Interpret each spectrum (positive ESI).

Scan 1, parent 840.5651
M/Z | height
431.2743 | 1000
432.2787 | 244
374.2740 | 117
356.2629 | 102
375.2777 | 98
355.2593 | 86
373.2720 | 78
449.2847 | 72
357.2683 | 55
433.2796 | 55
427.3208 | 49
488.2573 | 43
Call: Composition C48H80NaO10+; not identified further. What was isolated is the M+1 isotope of that ion. Retention time: 5.4 min.

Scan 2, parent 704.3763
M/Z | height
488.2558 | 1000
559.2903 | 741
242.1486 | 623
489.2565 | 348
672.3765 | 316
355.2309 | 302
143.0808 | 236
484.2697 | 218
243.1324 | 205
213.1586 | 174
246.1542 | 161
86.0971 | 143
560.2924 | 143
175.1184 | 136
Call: Low-mass fragments fit 143.0808 C6H11N2O2+, 86.0971 C5H12N+. Retention time: 5.5 min.

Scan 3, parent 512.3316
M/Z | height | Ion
184.0732 | 1000 | C5H15NO4P+
167.0728 | 229 | C12H9N+•
165.0961 | 128 | 
173.1405 | 110 | 
126.0254 | 101 | 
136.0770 | 94 | 
355.2696 | 90 | 
209.1267 | 89 | 
159.1145 | 86 | 
95.0891 | 79 | 
337.2529 | 79 | 
494.3065 | 77 | 
289.2156 | 72 | 
199.0969 | 68 | C10H15O4+
Call: Tentative composition C24H51NO8P+. Likely class: Glycerophospholipids. Retention time: 5.5 min.

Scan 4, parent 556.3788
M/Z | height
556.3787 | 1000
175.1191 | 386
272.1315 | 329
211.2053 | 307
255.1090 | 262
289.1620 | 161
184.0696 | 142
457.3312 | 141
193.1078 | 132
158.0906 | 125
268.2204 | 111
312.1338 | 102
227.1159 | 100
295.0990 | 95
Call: Not annotated. Retention time: 5.6 min.

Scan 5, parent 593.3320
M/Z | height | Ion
180.1019 | 1000 | C10H14NO2+
303.1704 | 405 | C17H23N2O3+
304.1720 | 106 | 
344.1709 | 99 | 
181.1035 | 97 | 
175.1468 | 77 | 
343.1648 | 75 | C19H23N2O4+
468.2448 | 57 | 
345.1784 | 53 | C14H25N4O6+
535.2109 | 51 | 
222.0565 | 45 | 
383.3297 | 45 | 
Call: Tentatively Urobilinogen, CCC1=C(C)C(Cc2[nH]c(Cc3[nH]c(CC4NC(=O)C(C)=C4CC)c(C)c3CCC(=O)O)c(CCC(=O)O)c2C)NC1=O (C33H44N4O6, [M+H]+). Likely class: Tetrapyrroles and derivatives. Retention time: 5.6 min.
Chance of each structure for C33H44N4O6 [M+H]+: Urobilinogen, CCC1=C(C)C(Cc2[nH]c(Cc3[nH]c(CC4NC(=O)C(C)=C4CC)c(C)c3CCC(=O)O)c(CCC(=O)O)c2C)NC1=O: 61%; CCC1=C(C)C(Cc2[nH]c(Cc3[nH]c(CC4NC(=O)C(CC)=C4C)c(C)c3CCC(=O)O)c(CCC(=O)O)c2C)NC1=O: 6%; other: 33%

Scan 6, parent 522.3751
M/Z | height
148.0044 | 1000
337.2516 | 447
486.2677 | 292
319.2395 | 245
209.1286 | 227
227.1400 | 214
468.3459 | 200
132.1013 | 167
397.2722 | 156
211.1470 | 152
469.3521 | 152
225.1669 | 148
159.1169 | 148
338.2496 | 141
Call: Composition C30H52NO6+; not identified further. Much of the strong signal is not assigned to this ion. Retention time: 5.6 min.

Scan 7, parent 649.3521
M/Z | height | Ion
473.3247 | 1000 | 
417.3380 | 130 | C27H45O3+
474.3388 | 128 | 
149.0983 | 83 | 
165.0870 | 83 | 
471.2576 | 81 | 
475.3329 | 76 | 
280.1868 | 73 | 
281.1646 | 73 | 
416.3205 | 70 | 
234.0363 | 67 | 
209.1313 | 64 | C16H17+
199.0231 | 63 | C8H7O6+
258.0707 | 62 | 
Call: Tentative composition C33H54NaO11+. Retention time: 5.7 min.

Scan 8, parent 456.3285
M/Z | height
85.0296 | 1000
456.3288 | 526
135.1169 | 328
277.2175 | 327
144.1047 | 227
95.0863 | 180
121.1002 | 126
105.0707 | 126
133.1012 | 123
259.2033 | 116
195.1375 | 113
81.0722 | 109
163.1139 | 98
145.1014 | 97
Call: Tentative composition C25H46NO6+. Retention time: 5.7 min.

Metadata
Organism or sample type: Mus musculus
Mass spectrometer: maXis 4G
Preparation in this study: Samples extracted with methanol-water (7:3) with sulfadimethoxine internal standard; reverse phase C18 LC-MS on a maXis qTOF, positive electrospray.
Treatment: vehicle
Extract: methanol-water (7:3)
Material: jejunum
Project: Bile acids gavage experiment
Keywords: bile acids, mice
